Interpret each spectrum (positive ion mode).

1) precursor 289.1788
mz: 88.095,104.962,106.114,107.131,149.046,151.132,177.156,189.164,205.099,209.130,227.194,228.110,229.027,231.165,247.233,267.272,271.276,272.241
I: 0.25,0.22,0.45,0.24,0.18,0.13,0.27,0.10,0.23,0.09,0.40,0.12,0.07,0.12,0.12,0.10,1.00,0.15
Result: Tentative composition C18H25O3+. A better scan would help confirm this. Some main peaks are unassigned, so the spectrum may be mixed. RT 45.5 min.

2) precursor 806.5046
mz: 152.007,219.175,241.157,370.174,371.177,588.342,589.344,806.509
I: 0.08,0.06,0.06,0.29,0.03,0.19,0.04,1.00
label: C3H3N3NaO3+,C15H23O+,C15H22NaO+,C18H25N3NaO4+,-,-,-,C48H69N3NaO6+ precursor
Result: Tentatively CC(C)Cc1cc(Cn2c(=O)n(Cc3cc(CC(C)C)c(O)c(C(C)(C)C)c3)c(=O)n(Cc3cc(CC(C)C)c(O)c(C(C)(C)C)c3)c2=O)cc(C(C)(C)C)c1O or a related isomer (C48H69N3O6, [M+Na]+). Class: Benzene and substituted derivatives. Confidence 0.51. RT 45.6 min.
Structure candidates for C48H69N3O6 [M+Na]+, most likely first: Irganox 3114, CC(C)(C)c1cc(Cn2c(=O)n(Cc3cc(C(C)(C)C)c(O)c(C(C)(C)C)c3)c(=O)n(Cc3cc(C(C)(C)C)c(O)c(C(C)(C)C)c3)c2=O)cc(C(C)(C)C)c1O 30% | CC(C)Cc1cc(Cn2c(=O)n(Cc3cc(CC(C)C)c(O)c(C(C)(C)C)c3)c(=O)n(Cc3cc(CC(C)C)c(O)c(C(C)(C)C)c3)c2=O)cc(C(C)(C)C)c1O 3% | none of these 67%

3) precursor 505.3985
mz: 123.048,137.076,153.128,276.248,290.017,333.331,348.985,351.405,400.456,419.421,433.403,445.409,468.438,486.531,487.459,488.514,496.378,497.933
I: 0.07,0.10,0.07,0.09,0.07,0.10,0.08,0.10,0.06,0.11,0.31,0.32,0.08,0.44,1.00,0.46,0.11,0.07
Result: Tentative composition C30H53N2O4+. A better scan would help confirm this. RT 45.6 min.

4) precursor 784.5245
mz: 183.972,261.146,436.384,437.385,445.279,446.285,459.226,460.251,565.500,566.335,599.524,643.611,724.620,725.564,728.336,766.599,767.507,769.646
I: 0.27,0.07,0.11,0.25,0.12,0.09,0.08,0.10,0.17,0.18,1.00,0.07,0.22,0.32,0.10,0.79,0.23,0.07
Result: Tentative composition C48H70N3O6+. This ion alone may not settle the call. RT 45.6 min.

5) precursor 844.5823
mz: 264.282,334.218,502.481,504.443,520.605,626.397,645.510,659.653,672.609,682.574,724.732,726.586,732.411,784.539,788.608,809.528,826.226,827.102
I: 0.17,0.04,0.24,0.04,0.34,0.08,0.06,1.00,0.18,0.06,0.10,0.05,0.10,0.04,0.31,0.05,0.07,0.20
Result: Tentative composition C49H83NO8P+. RT 45.7 min.

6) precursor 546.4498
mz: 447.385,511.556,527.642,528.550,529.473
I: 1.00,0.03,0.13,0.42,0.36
label: C29H51O3+ (C5H9NO lost),-,-,-,-
Result: Tentative composition C34H60NO4+. A better scan would help confirm this. Confidence 0.72. RT 45.7 min.

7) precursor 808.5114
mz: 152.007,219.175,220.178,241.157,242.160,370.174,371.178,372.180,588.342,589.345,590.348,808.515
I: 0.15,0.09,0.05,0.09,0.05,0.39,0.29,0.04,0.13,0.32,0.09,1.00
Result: Tentative composition C48H69N3NaO6+. What was isolated is the M+2 isotope of that ion. Confidence 0.72. RT 45.7 min.

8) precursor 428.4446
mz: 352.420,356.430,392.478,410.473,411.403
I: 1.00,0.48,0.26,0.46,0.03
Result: Ion formula C27H58NO2+; adduct and structure open. A better scan would help confirm this. RT 45.8 min.

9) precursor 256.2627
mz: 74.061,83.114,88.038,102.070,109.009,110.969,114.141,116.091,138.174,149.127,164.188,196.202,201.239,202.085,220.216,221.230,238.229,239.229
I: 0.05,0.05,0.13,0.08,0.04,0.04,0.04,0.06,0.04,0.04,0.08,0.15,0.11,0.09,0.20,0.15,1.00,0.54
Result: Tentative composition C16H34NO+. RT 45.9 min.

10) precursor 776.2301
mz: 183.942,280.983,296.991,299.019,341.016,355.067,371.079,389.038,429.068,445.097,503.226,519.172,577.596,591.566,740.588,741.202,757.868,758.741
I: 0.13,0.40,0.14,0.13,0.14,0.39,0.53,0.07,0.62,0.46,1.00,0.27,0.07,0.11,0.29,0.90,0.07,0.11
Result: Likely siloxane background ion. A better scan would help confirm this. Confidence 0.93. RT 46.0 min.

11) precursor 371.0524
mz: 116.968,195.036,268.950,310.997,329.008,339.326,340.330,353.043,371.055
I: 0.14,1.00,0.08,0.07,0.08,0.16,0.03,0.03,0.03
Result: Likely metal adduct ion. Confidence 0.78. RT 46.2 min.

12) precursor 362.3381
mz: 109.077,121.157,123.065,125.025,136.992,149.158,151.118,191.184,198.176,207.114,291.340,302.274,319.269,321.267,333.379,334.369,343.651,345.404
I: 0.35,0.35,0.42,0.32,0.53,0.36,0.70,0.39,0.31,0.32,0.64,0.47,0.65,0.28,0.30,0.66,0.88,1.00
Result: By mass alone: 109.077 C6H9N2+. Formula: undetermined. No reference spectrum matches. RT 46.4 min.

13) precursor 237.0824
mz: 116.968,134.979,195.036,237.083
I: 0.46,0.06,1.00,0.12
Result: Likely calcium adduct ion: CaC8H21O3S+. Confidence 0.93. RT 46.4 min.

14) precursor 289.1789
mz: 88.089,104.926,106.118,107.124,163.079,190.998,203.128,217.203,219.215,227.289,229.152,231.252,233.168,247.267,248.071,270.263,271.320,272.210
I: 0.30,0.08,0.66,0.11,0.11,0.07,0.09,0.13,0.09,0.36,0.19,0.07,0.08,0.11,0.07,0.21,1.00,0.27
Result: Tentative composition C18H25O3+. Some main peaks are unassigned, so the spectrum may be mixed. RT 46.5 min.

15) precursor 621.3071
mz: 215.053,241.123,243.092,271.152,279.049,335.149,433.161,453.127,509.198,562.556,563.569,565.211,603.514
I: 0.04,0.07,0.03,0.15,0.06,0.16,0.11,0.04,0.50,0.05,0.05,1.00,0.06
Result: Ion formula C33H51O7P2+; adduct and structure open. A better scan would help confirm this. Some main peaks are unassigned, so the spectrum may be mixed. RT 46.6 min.

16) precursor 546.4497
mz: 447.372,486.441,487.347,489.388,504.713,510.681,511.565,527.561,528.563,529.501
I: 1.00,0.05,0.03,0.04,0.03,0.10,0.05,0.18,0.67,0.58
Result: Tentative composition C34H60NO4+. RT 46.8 min.

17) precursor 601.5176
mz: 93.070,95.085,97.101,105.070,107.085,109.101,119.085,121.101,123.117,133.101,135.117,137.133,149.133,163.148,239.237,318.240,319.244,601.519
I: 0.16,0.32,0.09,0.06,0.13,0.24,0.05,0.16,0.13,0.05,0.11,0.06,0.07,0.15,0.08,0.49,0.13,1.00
label: C7H9+,C7H11+,C7H13+,C8H9+,C8H11+,C8H13+,C9H11+,C9H13+,C9H15+,C10H13+,C10H15+,C10H17+,C11H17+,C12H19+,C16H31O+,-,-,C39H69O4+ precursor
Result: Ion formula C39H69O4+; adduct and structure open. Class: Glycerolipids. Confidence 1.00. RT 46.8 min.

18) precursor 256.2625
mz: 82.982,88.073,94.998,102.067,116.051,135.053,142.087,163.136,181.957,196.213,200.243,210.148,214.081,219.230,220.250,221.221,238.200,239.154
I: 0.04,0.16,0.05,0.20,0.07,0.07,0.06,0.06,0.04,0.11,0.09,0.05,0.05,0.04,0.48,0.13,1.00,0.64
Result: Tentative composition C16H34NO+. Some main peaks are unassigned, so the spectrum may be mixed. RT 47.0 min.

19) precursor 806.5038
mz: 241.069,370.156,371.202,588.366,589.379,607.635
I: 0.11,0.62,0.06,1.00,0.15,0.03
label: C9H14NaO6+,-,C26H27O2+,-,-,-
Result: C48H69N3NaO6+; most likely C48H69N3O6 as [M+Na]+. No structure assigned. Class: Benzene and substituted derivatives. A better scan would help confirm this. Confidence 0.75. RT 47.0 min.
Structure candidates for C48H69N3O6 [M+Na]+, most likely first: Irganox 3114, CC(C)(C)c1cc(Cn2c(=O)n(Cc3cc(C(C)(C)C)c(O)c(C(C)(C)C)c3)c(=O)n(Cc3cc(C(C)(C)C)c(O)c(C(C)(C)C)c3)c2=O)cc(C(C)(C)C)c1O 30% | none of these 70%

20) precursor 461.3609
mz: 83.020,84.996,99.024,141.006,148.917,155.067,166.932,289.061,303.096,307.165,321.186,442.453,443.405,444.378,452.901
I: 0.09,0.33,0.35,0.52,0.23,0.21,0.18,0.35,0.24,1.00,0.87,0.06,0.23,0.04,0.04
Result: Tentative composition C29H49O4+. A better scan would help confirm this. Some main peaks are unassigned, so the spectrum may be mixed. RT 47.1 min.

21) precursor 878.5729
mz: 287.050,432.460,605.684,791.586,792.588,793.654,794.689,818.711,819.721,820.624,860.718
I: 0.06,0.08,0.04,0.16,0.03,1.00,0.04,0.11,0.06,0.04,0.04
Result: Tentative composition C45H85NO13P+. This ion alone may not settle the call. Some main peaks are unassigned, so the spectrum may be mixed. RT 47.2 min.

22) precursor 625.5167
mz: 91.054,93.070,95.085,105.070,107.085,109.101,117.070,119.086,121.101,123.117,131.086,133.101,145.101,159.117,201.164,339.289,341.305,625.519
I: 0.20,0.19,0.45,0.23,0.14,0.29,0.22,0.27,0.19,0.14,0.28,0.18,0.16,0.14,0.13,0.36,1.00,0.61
label: C7H7+,C7H9+,C7H11+,C8H9+,C8H11+,C8H13+,C9H9+,C9H11+,C9H13+,C9H15+,C10H11+,C10H13+,C11H13+,C12H15+,C15H21+,C21H39O3+,C21H41O3+,C41H69O4+ precursor
Result: Tentative composition C41H69O4+. Class: Glycerolipids. Confidence 0.83. RT 47.2 min.

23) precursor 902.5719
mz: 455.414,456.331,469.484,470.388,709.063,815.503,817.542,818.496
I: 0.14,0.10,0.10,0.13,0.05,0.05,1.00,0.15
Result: Tentative composition C47H85NO13P+. A better scan would help confirm this. RT 47.3 min.

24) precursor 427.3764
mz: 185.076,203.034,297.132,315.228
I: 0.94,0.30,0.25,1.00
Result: Ion formula C26H51O4+; adduct and structure open. A better scan would help confirm this. Some main peaks are unassigned, so the spectrum may be mixed. RT 47.5 min.

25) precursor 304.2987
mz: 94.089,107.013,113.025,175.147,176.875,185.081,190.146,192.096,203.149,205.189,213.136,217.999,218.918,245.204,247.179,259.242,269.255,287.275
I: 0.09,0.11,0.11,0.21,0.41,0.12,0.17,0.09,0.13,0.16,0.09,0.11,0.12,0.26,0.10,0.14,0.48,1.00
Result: Ion formula C21H38N+; adduct and structure open. Some main peaks are unassigned, so the spectrum may be mixed. RT 47.5 min.

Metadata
Species: Homo sapiens
Acquired on: LTQ Orbitrap Velos
Time: 18 hours
Treatment: MERS-CoV expressing RFP infection
Method: lipidomics, positive mode
Material: Calu-3 2B4 cells
Data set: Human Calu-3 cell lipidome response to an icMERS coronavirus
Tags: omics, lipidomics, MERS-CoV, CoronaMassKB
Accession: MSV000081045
